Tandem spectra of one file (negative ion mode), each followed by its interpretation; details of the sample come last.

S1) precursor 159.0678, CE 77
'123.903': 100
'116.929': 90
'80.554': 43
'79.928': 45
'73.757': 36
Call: Best ion formula, uncertain: C8H7N4-. Much of the strong signal is not assigned to this ion. The spectrum may be mixed. RT 0.1 min.

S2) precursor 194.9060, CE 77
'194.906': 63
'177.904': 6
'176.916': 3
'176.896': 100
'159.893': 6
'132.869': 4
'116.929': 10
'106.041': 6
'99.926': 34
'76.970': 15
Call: Likely inorganic or metal-containing ion. RT 0.2 min.

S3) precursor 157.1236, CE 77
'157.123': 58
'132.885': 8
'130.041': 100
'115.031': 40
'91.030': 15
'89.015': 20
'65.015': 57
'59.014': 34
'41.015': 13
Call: C9H17O2-; most likely C9H18O2 as [M-H]-. No structure assigned. Much of the strong signal is not assigned to this ion. The spectrum may be mixed. RT 0.2 min.

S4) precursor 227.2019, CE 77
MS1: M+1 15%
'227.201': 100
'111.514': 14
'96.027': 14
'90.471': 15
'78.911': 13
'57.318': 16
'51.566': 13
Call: Composition C14H27O2-; not identified further. A better scan would help confirm this. RT 0.2 min.

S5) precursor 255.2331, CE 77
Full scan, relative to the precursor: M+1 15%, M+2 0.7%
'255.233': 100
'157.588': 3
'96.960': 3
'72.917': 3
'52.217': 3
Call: Composition C16H31O2-; not identified further. A better scan would help confirm this. RT 0.2 min.

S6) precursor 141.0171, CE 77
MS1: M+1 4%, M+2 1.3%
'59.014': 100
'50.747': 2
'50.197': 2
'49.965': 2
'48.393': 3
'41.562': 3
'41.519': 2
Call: Best ion formula, uncertain: C4H6NaO4-. Another ion of the same compound would help confirm this. RT 0.2 min.

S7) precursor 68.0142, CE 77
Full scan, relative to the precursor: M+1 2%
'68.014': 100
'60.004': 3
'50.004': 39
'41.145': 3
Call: Losses from the precursor: H2O to 50.004. C3H2NO-; most likely C3H3NO as [M-H]-. No structure assigned. RT 0.2 min.

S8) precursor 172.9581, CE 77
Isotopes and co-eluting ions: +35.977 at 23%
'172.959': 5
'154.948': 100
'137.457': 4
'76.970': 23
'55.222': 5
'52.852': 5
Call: Losses from the precursor: H2O to 154.948. Composition C2H5O5S2-; not identified further. A better scan would help confirm this. RT 0.2 min.

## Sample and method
Source: Escherichia coli
Instrument: Thermo Orbitrap Exploris 240
Strain: clinical isolate
Material: bacterial cell pellet
Dose: 4x MIC
Time: 0 h
Title: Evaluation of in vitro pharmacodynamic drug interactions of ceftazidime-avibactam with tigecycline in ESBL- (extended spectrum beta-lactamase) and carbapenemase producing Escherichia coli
